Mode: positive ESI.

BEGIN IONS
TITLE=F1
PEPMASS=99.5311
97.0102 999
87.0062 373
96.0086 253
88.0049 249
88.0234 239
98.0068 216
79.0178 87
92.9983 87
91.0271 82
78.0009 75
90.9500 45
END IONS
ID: Not annotated. It comes off at 804 s.

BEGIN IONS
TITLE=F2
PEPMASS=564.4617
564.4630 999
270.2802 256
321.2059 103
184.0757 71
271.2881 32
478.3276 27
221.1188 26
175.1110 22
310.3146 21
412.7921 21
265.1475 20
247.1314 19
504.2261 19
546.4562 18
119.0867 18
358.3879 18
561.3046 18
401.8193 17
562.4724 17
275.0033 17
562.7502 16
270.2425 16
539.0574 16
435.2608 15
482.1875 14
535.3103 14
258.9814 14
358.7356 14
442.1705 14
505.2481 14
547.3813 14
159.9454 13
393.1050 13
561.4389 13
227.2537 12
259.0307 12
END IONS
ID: Candidate ion formulas, none certain: C34H62NO5+ (53% of fragment height). Under C34H62NO5+: assigned ions: 321.2059 C19H29O4+, 270.2802 C17H36NO+, 270.2425 C16H32NO2+, 247.1314 C15H19O3+, 184.0757 C12H10NO+, 175.1110 C12H15O+. It comes off at 586 s.

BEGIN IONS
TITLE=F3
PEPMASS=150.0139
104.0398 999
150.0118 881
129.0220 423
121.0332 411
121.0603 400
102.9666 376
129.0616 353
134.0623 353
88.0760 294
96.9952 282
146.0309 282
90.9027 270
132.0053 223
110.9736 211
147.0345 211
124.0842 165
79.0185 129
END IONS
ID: Fragments with one fitting formula: 79.0185 C5H3O+. It comes off at 318 s.

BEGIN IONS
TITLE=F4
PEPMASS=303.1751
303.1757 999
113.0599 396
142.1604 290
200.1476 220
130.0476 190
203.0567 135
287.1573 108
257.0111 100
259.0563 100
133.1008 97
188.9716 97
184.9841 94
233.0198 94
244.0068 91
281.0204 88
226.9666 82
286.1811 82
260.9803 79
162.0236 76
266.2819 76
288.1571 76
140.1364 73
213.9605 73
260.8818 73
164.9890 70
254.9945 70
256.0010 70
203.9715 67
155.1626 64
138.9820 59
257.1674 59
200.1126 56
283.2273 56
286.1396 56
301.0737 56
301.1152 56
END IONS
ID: Fragments with one fitting formula: 133.1008 C10H13+, 113.0599 C6H9O2+. It comes off at 382 s.

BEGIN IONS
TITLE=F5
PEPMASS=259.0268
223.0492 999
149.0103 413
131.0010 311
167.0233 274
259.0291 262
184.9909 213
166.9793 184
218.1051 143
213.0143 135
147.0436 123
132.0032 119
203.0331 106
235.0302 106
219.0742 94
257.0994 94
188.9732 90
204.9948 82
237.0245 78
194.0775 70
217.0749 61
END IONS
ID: Likely metal adduct ion. Confidence 0.63. It comes off at 462 s.

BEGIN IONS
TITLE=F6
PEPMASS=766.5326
184.0745 999 C12H10NO+
762.5906 371
763.6022 246
625.5230 222
185.0774 195
186.0776 121
339.2934 110 C24H37N+•
626.5237 108
627.5322 96 C41H71O4+ loss of C2H6NO4P
764.5997 58
763.5125 57
764.5411 52
623.5086 44
END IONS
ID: Ion C43H77NO8P+, likely [M+H]+ of C43H76NO8P; structure open. Confidence 0.79. It comes off at 647 s.

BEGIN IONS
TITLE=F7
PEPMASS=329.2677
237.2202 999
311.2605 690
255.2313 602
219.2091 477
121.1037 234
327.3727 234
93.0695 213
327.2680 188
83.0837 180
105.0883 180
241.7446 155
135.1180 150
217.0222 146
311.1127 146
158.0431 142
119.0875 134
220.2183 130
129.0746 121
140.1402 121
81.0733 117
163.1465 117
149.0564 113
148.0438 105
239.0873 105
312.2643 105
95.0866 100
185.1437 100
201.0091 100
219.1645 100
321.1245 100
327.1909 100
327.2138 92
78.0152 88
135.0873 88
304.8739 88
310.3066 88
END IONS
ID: Tentative composition C19H37O4+. It comes off at 561 s.

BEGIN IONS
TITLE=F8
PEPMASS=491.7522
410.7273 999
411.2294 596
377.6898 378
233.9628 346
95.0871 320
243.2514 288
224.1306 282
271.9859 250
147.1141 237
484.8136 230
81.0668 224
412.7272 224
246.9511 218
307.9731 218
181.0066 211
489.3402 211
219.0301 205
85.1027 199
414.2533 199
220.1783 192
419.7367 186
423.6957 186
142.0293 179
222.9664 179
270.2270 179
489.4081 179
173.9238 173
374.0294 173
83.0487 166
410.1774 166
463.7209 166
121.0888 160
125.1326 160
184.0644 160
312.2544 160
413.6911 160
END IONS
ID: Precursor loses C2H4 to 463.7209. Fragments with one fitting formula: 125.1326 C9H17+. It comes off at 753 s.

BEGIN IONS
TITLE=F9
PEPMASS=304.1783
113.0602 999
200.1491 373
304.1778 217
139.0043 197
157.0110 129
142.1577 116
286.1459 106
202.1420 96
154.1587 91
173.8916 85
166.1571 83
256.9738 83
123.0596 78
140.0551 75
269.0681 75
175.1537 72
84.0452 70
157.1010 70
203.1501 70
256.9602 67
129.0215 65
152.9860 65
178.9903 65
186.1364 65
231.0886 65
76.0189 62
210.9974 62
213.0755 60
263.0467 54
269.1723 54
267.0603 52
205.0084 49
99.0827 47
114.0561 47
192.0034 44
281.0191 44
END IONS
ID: Fragments with one fitting formula: 157.1010 C12H13+, 154.1587 C10H20N+, 113.0602 C6H9O2+, 84.0452 C4H6NO+. It comes off at 384 s.

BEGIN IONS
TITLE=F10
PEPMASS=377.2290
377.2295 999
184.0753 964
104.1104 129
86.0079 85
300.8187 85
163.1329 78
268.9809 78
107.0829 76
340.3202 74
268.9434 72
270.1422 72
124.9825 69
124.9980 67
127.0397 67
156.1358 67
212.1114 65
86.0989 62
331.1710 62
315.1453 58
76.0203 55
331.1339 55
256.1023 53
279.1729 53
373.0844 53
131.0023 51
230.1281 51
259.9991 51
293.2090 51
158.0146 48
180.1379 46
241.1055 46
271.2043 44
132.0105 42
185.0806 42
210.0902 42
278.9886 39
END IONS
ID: Fragments with one fitting formula: 163.1329 C8H19O3+, 127.0397 C6H7O3+. It comes off at 512 s.

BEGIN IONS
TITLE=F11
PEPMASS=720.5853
184.0743 999
720.5887 193 C40H83NO7P+ precursor
718.5748 153
185.0791 61
717.5847 55
125.0008 53
361.2729 42 C23H37O3+
END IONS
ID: Probably PC O-32:0, C40H82NO7P, as [M+H]+. Confidence 0.87. It comes off at 706 s.

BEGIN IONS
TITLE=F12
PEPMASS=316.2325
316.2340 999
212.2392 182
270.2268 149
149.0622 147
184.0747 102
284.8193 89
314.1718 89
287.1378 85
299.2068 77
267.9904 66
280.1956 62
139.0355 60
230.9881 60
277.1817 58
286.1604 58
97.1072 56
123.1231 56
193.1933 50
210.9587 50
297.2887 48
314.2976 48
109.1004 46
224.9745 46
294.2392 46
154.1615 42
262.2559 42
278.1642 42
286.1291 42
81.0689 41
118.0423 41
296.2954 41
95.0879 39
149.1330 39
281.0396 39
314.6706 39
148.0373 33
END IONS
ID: Precursor loses CH2O2 to 270.2268. Fragments with one fitting formula: 109.1004 C8H13+. It comes off at 502 s.

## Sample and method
Organism: Mus musculus
Instrument: maXis
Study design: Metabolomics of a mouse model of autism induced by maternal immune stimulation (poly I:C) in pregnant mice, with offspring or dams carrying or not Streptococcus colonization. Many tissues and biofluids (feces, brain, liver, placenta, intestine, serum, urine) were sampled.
Treatment: poly I:C, no Streptococcus
Material: fetal liver
Data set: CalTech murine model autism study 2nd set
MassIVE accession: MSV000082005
